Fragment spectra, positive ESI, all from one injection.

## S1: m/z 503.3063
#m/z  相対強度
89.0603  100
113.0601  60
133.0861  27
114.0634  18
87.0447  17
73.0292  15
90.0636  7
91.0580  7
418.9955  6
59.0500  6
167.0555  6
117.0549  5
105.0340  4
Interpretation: Small ions: 113.0601 C6H9O2+, 89.0603 C4H9O2+, 87.0447 C4H7O2+, 73.0292 C3H5O2+, 59.0500 C3H7O+. Commonly read as 89.0603 (polyethylene glycol unit), though other structures fit. No formula scored well. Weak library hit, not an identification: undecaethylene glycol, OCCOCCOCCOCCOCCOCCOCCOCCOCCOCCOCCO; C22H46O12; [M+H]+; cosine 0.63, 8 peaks. RT = 4.7 min

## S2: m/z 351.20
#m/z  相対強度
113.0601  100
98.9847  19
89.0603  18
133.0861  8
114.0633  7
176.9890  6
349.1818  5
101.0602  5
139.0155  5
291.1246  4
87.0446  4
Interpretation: Small ions: 113.0601 C6H9O2+, 101.0602 C5H9O2+, 89.0603 C4H9O2+. Commonly read as 89.0603 (polyethylene glycol unit), though other structures fit. No formula scored well. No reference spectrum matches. RT = 4.7 min

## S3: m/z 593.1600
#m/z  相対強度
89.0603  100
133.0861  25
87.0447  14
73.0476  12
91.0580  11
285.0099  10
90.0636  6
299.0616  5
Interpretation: Small ions: 89.0603 C4H9O2+, 87.0447 C4H7O2+. Commonly read as 89.0603 (polyethylene glycol unit), though other structures fit. No formula scored well. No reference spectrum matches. RT = 4.7 min

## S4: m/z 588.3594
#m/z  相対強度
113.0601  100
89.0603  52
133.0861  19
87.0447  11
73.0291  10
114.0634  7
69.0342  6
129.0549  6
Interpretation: Small ions: 129.0549 C6H9O3+, 113.0601 C6H9O2+, 89.0603 C4H9O2+, 87.0447 C4H7O2+, 73.0291 C3H5O2+, 69.0342 C4H5O+. Commonly read as 89.0603 (polyethylene glycol unit), though other structures fit. No formula scored well. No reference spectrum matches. RT = 4.7 min

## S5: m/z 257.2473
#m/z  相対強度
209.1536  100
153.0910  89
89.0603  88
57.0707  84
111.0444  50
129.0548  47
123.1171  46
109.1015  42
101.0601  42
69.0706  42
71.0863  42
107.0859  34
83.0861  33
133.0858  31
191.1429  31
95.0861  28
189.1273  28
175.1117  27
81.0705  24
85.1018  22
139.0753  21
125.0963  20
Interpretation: Small ions: 101.0601 C5H9O2+, 89.0603 C4H9O2+, 85.1018 C6H13+, 83.0861 C6H11+, 71.0863 C5H11+, 69.0706 C5H9+. Commonly read as 89.0603 (polyethylene glycol unit), though other structures fit. No formula scored well. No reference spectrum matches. RT = 4.7 min

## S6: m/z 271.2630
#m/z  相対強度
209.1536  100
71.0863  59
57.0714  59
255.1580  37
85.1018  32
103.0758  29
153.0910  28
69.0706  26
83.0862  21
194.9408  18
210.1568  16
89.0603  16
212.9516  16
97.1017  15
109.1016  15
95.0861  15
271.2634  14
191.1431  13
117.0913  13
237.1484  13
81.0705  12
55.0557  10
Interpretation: Small ions: 117.0913 C6H13O2+, 103.0758 C5H11O2+, 97.1017 C7H13+, 89.0603 C4H9O2+, 85.1018 C6H13+, 83.0862 C6H11+, 71.0863 C5H11+, 69.0706 C5H9+. Commonly read as 89.0603 (polyethylene glycol unit), though other structures fit. No formula scored well. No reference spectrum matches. RT = 4.8 min

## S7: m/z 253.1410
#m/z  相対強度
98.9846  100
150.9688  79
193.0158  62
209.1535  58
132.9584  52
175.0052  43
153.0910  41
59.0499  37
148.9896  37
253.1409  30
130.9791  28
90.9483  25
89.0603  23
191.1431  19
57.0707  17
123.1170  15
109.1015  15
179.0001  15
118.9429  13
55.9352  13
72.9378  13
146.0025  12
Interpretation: Small ions: 123.1170 C9H15+, 109.1015 C8H13+, 89.0603 C4H9O2+, 59.0499 C3H7O+, 57.0707 C4H9+. Commonly read as 89.0603 (polyethylene glycol unit), though other structures fit. No formula scored well. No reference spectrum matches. RT = 4.8 min

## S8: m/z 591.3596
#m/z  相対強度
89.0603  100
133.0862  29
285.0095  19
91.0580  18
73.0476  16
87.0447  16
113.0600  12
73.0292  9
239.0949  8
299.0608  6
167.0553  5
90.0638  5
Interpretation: Small ions: 113.0600 C6H9O2+, 89.0603 C4H9O2+, 87.0447 C4H7O2+, 73.0292 C3H5O2+. Commonly read as 89.0603 (polyethylene glycol unit), though other structures fit. No formula scored well. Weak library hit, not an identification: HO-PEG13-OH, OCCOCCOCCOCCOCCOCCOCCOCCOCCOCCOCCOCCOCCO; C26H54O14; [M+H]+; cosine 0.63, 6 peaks. RT = 4.8 min

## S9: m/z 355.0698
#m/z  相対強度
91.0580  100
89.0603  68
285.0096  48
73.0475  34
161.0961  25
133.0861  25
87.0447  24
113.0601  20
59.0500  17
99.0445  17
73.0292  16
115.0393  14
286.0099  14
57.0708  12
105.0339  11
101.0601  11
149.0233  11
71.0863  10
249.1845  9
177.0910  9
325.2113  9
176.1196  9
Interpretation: Small ions: 115.0393 C5H7O3+, 113.0601 C6H9O2+, 101.0601 C5H9O2+, 99.0445 C5H7O2+, 89.0603 C4H9O2+, 87.0447 C4H7O2+, 73.0292 C3H5O2+, 71.0863 C5H11+, 59.0500 C3H7O+. Commonly read as 89.0603 (polyethylene glycol unit), though other structures fit. No formula scored well. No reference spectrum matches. RT = 4.8 min

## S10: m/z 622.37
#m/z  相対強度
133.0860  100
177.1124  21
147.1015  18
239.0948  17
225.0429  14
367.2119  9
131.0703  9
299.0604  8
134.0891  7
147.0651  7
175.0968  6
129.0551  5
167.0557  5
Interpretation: No formula scored well. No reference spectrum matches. RT = 4.8 min

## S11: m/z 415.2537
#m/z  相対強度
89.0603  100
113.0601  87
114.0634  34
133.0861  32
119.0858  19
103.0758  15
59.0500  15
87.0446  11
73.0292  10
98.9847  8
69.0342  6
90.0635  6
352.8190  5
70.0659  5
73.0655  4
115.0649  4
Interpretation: Small ions: 119.0858 C9H11+, 113.0601 C6H9O2+, 103.0758 C5H11O2+, 89.0603 C4H9O2+, 87.0446 C4H7O2+, 73.0292 C3H5O2+, 69.0342 C4H5O+. Commonly read as 89.0603 (polyethylene glycol unit), though other structures fit. No formula scored well. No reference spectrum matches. RT = 4.8 min

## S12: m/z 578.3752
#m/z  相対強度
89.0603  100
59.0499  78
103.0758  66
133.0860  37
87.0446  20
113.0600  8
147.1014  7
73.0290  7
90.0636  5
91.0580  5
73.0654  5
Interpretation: Small ions: 113.0600 C6H9O2+, 103.0758 C5H11O2+, 89.0603 C4H9O2+, 87.0446 C4H7O2+, 73.0290 C3H5O2+, 59.0499 C3H7O+. Commonly read as 89.0603 (polyethylene glycol unit), though other structures fit. No formula scored well. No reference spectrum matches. RT = 4.8 min

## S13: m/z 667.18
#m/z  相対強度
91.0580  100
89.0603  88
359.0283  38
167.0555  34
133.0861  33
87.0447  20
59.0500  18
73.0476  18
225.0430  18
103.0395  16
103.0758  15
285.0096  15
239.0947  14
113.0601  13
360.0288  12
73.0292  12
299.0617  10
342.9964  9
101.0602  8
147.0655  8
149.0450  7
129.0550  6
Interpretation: Small ions: 149.0450 C5H9O5+, 129.0550 C6H9O3+, 113.0601 C6H9O2+, 103.0758 C5H11O2+, 103.0395 C4H7O3+, 101.0602 C5H9O2+, 89.0603 C4H9O2+, 87.0447 C4H7O2+, 73.0292 C3H5O2+. Commonly read as 89.0603 (polyethylene glycol unit), though other structures fit. No formula scored well. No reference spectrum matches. RT = 4.8 min

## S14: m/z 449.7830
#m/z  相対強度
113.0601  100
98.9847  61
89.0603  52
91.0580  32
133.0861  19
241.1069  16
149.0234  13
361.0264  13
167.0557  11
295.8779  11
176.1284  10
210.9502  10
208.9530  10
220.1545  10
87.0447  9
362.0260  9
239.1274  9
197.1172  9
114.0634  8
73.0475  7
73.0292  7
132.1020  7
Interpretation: Small ions: 113.0601 C6H9O2+, 89.0603 C4H9O2+, 87.0447 C4H7O2+, 73.0292 C3H5O2+. Commonly read as 89.0603 (polyethylene glycol unit), though other structures fit. No formula scored well. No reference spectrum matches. RT = 4.8 min

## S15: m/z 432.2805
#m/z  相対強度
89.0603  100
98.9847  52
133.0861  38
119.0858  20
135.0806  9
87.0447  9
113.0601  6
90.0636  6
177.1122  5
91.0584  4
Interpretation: Small ions: 119.0858 C9H11+, 113.0601 C6H9O2+, 89.0603 C4H9O2+, 87.0447 C4H7O2+. Commonly read as 89.0603 (polyethylene glycol unit), though other structures fit. No formula scored well. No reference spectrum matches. RT = 4.9 min

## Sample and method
Organism or sample type: Theonella swinhoei
MS platform: Q Exactive
Run details: material: whole sponge; strain: yellow chemotype
Title: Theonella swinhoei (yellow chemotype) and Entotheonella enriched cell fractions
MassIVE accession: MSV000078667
